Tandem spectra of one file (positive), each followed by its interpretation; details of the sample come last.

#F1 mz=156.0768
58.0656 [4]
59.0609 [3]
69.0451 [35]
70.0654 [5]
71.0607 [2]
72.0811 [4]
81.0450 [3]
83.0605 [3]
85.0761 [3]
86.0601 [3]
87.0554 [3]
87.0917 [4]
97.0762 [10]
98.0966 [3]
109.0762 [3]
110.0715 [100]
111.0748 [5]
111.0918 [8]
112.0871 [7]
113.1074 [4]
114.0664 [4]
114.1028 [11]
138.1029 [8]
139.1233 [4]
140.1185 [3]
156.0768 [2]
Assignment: [M+H]+ of C6H9N3O2; best candidate, uncertain: histidine, NC(Cc1c[nH]cn1)C(=O)O. Confidence 0.63. RT = 8.1 min.
Assigned peaks: 156.0768 precursor; 114.0664 C4H8N3O+ (loss of C2H2O); 112.0871 C5H10N3+ (loss of CO2); 110.0715 C5H8N3+ (loss of CH2O2); 97.0762 C5H9N2+ (loss of CHNO2); 72.0811 C4H10N+ (loss of C2N2O2); 70.0654 C4H8N+ (loss of C2H2N2O2); 69.0451 C3H5N2+ (loss of C3H5NO2)
Chance of each structure for C6H9N3O2 [M+H]+: 63% histidine, NC(Cc1c[nH]cn1)C(=O)O; 37% something else

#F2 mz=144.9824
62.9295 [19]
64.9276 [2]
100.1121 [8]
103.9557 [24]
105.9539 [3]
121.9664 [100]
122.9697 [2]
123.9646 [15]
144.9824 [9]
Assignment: Reads as inorganic or metal-containing ion. Confidence 0.80. RT = 8.1 min

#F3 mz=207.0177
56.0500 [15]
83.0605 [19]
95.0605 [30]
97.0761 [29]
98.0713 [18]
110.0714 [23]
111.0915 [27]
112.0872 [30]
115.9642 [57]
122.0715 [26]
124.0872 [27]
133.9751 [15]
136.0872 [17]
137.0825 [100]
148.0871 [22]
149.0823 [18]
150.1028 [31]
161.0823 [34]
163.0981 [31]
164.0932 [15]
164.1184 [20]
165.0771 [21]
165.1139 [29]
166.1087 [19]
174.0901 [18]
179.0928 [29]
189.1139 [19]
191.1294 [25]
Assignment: Reads as inorganic or metal-containing ion. A better scan would help confirm this. Confidence 0.78. RT = 8.1 min

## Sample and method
Organism or sample type: Homo sapiens
Instrument: Q Exactive
Run details: material: serum
Data set: U19 T1000 Serum Untargeted Metabolomics
Tags: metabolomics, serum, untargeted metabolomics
